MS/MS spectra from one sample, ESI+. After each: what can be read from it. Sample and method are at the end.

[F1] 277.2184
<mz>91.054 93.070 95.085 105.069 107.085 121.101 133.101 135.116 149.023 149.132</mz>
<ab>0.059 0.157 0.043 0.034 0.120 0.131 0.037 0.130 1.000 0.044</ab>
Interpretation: The ion is C18H29O2+. Some main peaks are unassigned, so the spectrum may be mixed. Elutes at 1362 s.

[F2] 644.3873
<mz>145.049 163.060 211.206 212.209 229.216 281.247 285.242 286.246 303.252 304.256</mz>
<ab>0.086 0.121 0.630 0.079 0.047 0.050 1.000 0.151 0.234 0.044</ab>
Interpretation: Assigned ions: 303.252 C17H35O4+, 285.242 C17H33O3+, 281.247 C18H33O2+, 211.206 C14H27O+, 163.060 C6H11O5+, 145.049 C6H9O4+. Best ion formula, uncertain: C29H58NO14+. Elutes at 1389 s.

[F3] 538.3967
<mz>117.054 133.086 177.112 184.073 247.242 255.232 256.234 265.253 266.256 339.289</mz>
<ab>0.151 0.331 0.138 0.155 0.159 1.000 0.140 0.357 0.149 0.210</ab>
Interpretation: Small ions: 117.054 C5H9O3+. Elutes at 1502 s.

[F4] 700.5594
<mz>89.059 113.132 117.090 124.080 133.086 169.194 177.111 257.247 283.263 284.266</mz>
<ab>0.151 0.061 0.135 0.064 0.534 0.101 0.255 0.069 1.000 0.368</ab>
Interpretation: Peaks explained: 283.263 C18H35O2+, 177.111 C8H17O4+, 89.059 C4H9O2+. Tentatively CCCCCCCCCCCCCCCCOCCOCCOCCOCCOCCOCCOCCOCCOCCOCCO or a related isomer (C36H74O11, [M+NH4]+). Likely class: Organooxygen compounds. Elutes at 1549 s.
Possible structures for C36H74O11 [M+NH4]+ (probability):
  CCCCCCCCCCCCCCCCOCCOCCOCCOCCOCCOCCOCCOCCOCCOCCO (0.50)
  not listed (0.50)

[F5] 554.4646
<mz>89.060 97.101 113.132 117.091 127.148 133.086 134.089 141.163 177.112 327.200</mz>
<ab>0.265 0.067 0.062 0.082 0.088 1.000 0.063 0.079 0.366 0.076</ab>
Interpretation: Tentatively CCCCCCCCCCCCCCCOCCOCCOCCOCCOCCOCCOCCO or a related isomer (C29H60O8, [M+NH4]+). Likely class: Organooxygen compounds. Elutes at 1568 s.
Possible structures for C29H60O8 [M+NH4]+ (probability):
  CCCCCCCCCCCCCCCOCCOCCOCCOCCOCCOCCOCCO (0.52)
  not listed (0.48)

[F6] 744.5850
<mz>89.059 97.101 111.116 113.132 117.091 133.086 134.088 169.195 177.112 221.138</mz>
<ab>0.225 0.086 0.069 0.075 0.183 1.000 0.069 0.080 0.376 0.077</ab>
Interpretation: Fragment formulas: 177.112 C8H17O4+, 117.091 C6H13O2+, 97.101 C7H13+, 89.059 C4H9O2+. Tentatively CCCCCCCCCCCCCCCCOCCOCCOCCOCCOCCOCCOCCOCCOCCOCCOCCO or a related isomer (C38H78O12, [M+NH4]+). Likely class: Organooxygen compounds. Elutes at 1586 s.
Possible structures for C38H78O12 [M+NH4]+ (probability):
  CCCCCCCCCCCCCCCCOCCOCCOCCOCCOCCOCCOCCOCCOCCOCCOCCO (0.60)
  not listed (0.40)

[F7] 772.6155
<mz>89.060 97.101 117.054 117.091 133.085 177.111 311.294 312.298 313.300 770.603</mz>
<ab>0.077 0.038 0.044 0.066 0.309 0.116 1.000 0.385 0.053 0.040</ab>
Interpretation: Best ion formula, uncertain: C40H86NO12+. This scan alone may not settle the call. Elutes at 1589 s.

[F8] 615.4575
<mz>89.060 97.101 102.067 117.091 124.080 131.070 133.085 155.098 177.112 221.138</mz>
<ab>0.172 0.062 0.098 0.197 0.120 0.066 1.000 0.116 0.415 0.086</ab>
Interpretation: Small ions: 97.101 C7H13+, 89.060 C4H9O2+. Possible markers: 89.060 (polyethylene glycol unit). Elutes at 1609 s.

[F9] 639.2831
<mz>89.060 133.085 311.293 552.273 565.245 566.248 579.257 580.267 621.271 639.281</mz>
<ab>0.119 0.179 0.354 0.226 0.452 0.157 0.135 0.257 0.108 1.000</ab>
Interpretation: Losses from the precursor: H2O to 621.271, C2H4O2 to 579.257. Peaks explained: 621.271 C36H37N4O6+, 579.257 C34H35N4O5+, 565.245 C33H33N4O5+. Best ion formula, uncertain: C36H39N4O7+. Elutes at 1612 s.

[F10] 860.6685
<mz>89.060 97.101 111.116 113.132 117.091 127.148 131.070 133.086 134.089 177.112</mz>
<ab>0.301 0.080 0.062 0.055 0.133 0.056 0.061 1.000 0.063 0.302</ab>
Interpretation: Assigned ions: 177.112 C8H17O4+, 131.070 C6H11O3+, 117.091 C6H13O2+, 111.116 C8H15+, 97.101 C7H13+, 89.060 C4H9O2+. Tentatively CCCCCCCCCCCCCCCCCCOCCOCCOCCOCCOCCOCCOCCOCCOCCOCCOCCOCCOCCO or a related isomer (C44H90O14, [M+NH4]+). Likely class: Organooxygen compounds. Elutes at 1616 s.
Possible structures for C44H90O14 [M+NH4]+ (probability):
  CCCCCCCCCCCCCCCCCCOCCOCCOCCOCCOCCOCCOCCOCCOCCOCCOCCOCCOCCO (0.56)
  not listed (0.44)

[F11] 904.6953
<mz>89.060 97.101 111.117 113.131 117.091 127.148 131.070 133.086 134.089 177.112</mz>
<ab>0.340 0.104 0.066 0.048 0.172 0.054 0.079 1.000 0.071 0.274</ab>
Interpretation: Fragments: 177.112 C8H17O4+, 117.091 C6H13O2+, 97.101 C7H13+, 89.060 C4H9O2+. Tentatively CCCCCCCCCCCCCCCCCCOCCOCCOCCOCCOCCOCCOCCOCCOCCOCCOCCOCCOCCOCCO or a related isomer (C46H94O15, [M+NH4]+). Elutes at 1617 s.
Possible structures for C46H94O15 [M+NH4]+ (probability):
  CCCCCCCCCCCCCCCCCCOCCOCCOCCOCCOCCOCCOCCOCCOCCOCCOCCOCCOCCOCCO (0.57)
  not listed (0.43)

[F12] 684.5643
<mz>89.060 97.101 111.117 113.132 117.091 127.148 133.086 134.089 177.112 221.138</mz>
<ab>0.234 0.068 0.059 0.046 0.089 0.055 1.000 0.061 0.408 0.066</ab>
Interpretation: Assigned ions: 127.148 C9H19+, 117.091 C6H13O2+, 113.132 C8H17+, 111.117 C8H15+, 97.101 C7H13+. Tentatively CCCCCCCCCCCCCCCCCCOCCOCCOCCOCCOCCOCCOCCOCCOCCO or a related isomer (C36H74O10, [M+NH4]+). Likely class: Organooxygen compounds. Elutes at 1622 s.
Possible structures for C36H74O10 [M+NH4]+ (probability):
  CCCCCCCCCCCCCCCCCCOCCOCCOCCOCCOCCOCCOCCOCCOCCO (0.59)
  not listed (0.41)

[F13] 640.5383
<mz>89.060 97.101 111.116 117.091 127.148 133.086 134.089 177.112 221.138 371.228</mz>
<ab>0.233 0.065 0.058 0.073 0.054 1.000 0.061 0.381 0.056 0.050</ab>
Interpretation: Peaks explained: 117.091 C6H13O2+, 111.116 C8H15+, 97.101 C7H13+. Tentatively CCCCCCCCCCCCCCCCCCOCCOCCOCCOCCOCCOCCOCCOCCO or a related isomer (C34H70O9, [M+NH4]+). Likely class: Organooxygen compounds. Elutes at 1624 s.
Possible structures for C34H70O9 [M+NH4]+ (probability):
  CCCCCCCCCCCCCCCCCCOCCOCCOCCOCCOCCOCCOCCOCCO (0.63)
  not listed (0.37)

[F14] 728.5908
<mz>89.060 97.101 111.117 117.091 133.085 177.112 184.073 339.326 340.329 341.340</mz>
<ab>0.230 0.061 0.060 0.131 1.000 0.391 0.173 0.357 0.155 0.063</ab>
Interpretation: Main product ions: 341.340 C22H45O2+, 339.326 C22H43O2+, 117.091 C6H13O2+, 111.117 C8H15+, 97.101 C7H13+. Tentatively CCCCCCCCCCCCCCCCCCOCCOCCOCCOCCOCCOCCOCCOCCOCCOCCO or a related isomer (C38H78O11, [M+NH4]+). Elutes at 1625 s.
Possible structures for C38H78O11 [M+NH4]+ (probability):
  CCCCCCCCCCCCCCCCCCOCCOCCOCCOCCOCCOCCOCCOCCOCCOCCO (0.58)
  not listed (0.42)

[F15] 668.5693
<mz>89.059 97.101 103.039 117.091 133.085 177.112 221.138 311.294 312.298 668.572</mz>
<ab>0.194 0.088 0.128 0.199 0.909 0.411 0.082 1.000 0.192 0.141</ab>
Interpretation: Fragments: 311.294 C20H39O2+, 117.091 C6H13O2+, 103.039 C4H7O3+, 97.101 C7H13+. Best ion formula, uncertain: C36H78NO9+. Elutes at 1627 s.

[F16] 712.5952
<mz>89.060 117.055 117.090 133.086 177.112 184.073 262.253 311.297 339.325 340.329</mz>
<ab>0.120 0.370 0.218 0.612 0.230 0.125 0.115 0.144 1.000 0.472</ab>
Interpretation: Small ions: 117.055 C5H9O3+, 89.060 C4H9O2+. Elutes at 1628 s.

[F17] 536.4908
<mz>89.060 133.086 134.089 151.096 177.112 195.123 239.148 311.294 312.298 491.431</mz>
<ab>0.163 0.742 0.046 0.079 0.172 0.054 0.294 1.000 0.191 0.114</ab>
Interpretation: Losses from the precursor: C2H7N to 491.431. Small ions: 89.060 C4H9O2+. Possible markers: 89.060 (polyethylene glycol unit). Elutes at 1630 s.

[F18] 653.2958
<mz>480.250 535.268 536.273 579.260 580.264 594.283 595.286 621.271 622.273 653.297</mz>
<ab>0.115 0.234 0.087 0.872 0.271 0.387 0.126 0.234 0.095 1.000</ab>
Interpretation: Assigned ions: 621.271 C36H37N4O6+, 579.260 C34H35N4O5+. Ion C37H41N4O7+, likely [M+H]+ of C37H40N4O7; structure open. Elutes at 1657 s.
Possible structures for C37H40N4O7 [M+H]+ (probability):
  C=Cc1c2[nH]c(c1C)C=C1N=C(C(=C(O)C(=O)OC)C3=NC(=CC4=NC(=C2)C(C)=C4CC)C(C)=C3C(=O)OC)C(CCC(=O)OC)C1C (0.13)
  not listed (0.87)

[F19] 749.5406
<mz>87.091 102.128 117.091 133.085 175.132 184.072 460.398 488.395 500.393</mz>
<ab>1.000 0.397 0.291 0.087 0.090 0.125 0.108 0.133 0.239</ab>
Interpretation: Small ions: 102.128 C6H16N+, 87.091 C4H11N2+. Elutes at 1753 s.

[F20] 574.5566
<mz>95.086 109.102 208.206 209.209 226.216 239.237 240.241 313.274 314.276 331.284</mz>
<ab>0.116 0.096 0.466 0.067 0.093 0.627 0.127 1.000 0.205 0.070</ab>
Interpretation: Tentatively the lipid Cer 38:2;O2 (C38H73NO3, [M+H-H2O]+). This scan alone may not settle the call. Elutes at 1770 s.

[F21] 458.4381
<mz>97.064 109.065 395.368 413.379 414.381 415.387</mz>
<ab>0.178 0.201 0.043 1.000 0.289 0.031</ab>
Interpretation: Losses from the precursor: C2H7N to 413.379. Tentative formulas, best first: C31H56NO+ (65% of fragment height). Top candidate: [M+H]+ of C31H55NO. If C31H56NO+: fragment formulas: 413.379 C29H49O+, 395.368 C29H47+, 109.065 C7H9O+, 97.064 C6H9O+. Elutes at 1773 s.

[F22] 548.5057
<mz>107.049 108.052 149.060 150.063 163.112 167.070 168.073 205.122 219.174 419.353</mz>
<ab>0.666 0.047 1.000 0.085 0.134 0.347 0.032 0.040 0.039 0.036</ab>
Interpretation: Fragment formulas: 205.122 C13H17O2+, 167.070 C9H11O3+, 163.112 C11H15O+, 149.060 C9H9O2+, 107.049 C7H7O+. [M+NH4]+ of C35H62O3; probably Irganox 1076, CCCCCCCCCCCCCCCCCCOC(=O)CCc1cc(C(C)(C)C)c(O)c(C(C)(C)C)c1 or a near isomer. Likely class: Fatty Acyls. Elutes at 1822 s.
Possible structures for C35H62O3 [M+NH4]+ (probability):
  Irganox 1076, CCCCCCCCCCCCCCCCCCOC(=O)CCc1cc(C(C)(C)C)c(O)c(C(C)(C)C)c1 (0.82)
  not listed (0.18)

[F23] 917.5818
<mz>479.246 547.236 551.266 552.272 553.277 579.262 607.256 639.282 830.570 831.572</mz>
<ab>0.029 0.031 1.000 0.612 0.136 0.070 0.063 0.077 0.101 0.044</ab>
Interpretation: Peaks explained: 639.282 C36H39N4O7+, 607.256 C35H35N4O6+, 579.262 C34H35N4O5+, 551.266 C33H35N4O4+. Best ion formula, uncertain: C56H77N4O7+. Elutes at 1855 s.
Possible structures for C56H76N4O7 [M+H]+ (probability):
  C=Cc1c(C)c2cc3nc(c4c5nc(cc6[nH]c(cc1[nH]2)c(C)c6CC)C(C)=C5C(=O)OC4(OC)C(=O)OC)C(CCC(=O)OCC=C(C)CCCC(C)CCCC(C)CCCC(C)C)C3C (0.17)
  C=Cc1c2[nH]c(c1C)C=C1N=C(C(=C(O)C(=O)OC)C3=NC(=CC4=NC(=C2)C(C)=C4CC)C(C)=C3C(=O)OC)C(CCC(=O)OCC=C(C)CCCC(C)CCCC(C)CCCC(C)C)C1C (0.06)
  not listed (0.77)

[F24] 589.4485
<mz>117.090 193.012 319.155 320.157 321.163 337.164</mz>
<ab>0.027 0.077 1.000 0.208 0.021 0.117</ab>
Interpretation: Main product ions: 337.164 C18H25O6+, 319.155 C18H23O5+. Ion C36H61O6+, likely [M+H]+ of C36H60O6; structure open. Likely class: Benzene and substituted derivatives. Elutes at 1863 s.
Possible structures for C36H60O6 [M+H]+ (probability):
  trinonyl benzene-1,2,4-tricarboxylate, CCCCCCCCCOC(=O)c1ccc(C(=O)OCCCCCCCCC)c(C(=O)OCCCCCCCCC)c1 (0.22)
  tris(7-methyloctyl) benzene-1,2,4-tricarboxylate, CC(C)CCCCCCOC(=O)c1ccc(C(=O)OCCCCCCC(C)C)c(C(=O)OCCCCCCC(C)C)c1 (0.17)
  trinonyl benzene-1,2,3-tricarboxylate, CCCCCCCCCOC(=O)c1cccc(C(=O)OCCCCCCCCC)c1C(=O)OCCCCCCCCC (0.03)
  not listed (0.58)

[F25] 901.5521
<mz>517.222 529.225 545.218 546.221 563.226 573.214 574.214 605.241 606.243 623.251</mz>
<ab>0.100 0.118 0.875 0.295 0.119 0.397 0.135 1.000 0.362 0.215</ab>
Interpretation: Tentatively C=Cc1c(C)c2cc3nc(c4c5[nH]c(cc6nc(cc1[nH]2)C(C=O)=C6CC)c(C)c5C(=O)C4(O)C(=O)OC)C(CCC(=O)OCC=C(C)CCCC(C)CCCC(C)CCCC(C)C)C3C or a related isomer (C55H72N4O7, [M+H]+). Likely class: Tetrapyrroles and derivatives. Elutes at 1961 s.
Possible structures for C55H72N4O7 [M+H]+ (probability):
  C=Cc1c(C)c2cc3nc(c4c5[nH]c(cc6nc(cc1[nH]2)C(C=O)=C6CC)c(C)c5C(=O)C4(O)C(=O)OC)C(CCC(=O)OCC=C(C)CCCC(C)CCCC(C)CCCC(C)C)C3C (0.50)
  not listed (0.50)

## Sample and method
Source given for the study: freshwater phytoplankton environmental sample
MS platform: impact
Run details: material: plankton net biomass from pond surface water; method: C18 reversed-phase, ESI positive, Bruker Impact HD QTOF; setting: eutrophic fishpond; extract: 75% methanol in water
Title: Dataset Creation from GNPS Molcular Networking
